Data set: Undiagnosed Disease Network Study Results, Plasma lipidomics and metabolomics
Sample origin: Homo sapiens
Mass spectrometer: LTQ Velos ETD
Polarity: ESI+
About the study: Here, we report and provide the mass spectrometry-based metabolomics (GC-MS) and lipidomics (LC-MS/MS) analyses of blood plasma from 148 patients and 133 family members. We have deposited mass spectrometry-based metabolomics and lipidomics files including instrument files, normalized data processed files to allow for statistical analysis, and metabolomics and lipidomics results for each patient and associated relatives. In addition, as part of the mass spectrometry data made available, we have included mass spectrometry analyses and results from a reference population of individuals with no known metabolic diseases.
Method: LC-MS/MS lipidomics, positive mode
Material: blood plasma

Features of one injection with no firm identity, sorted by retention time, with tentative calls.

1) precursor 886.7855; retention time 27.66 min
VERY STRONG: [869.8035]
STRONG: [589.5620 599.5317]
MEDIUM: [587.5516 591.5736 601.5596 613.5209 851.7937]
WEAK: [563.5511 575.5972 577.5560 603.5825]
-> The ion is C56H104NO6+.

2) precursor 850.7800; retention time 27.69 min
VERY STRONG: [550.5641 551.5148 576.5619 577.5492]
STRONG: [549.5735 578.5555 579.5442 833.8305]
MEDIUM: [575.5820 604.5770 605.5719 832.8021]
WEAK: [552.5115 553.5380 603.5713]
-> Best ion formula, uncertain: C53H102NO6+. The selected precursor is its M+2 isotope peak.

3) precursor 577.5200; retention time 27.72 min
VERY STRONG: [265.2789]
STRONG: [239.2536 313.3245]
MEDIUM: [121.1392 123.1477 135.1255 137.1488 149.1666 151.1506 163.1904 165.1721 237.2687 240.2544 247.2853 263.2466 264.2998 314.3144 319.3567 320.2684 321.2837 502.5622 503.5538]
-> The ion is C37H69O4+. This scan alone may not settle the call.
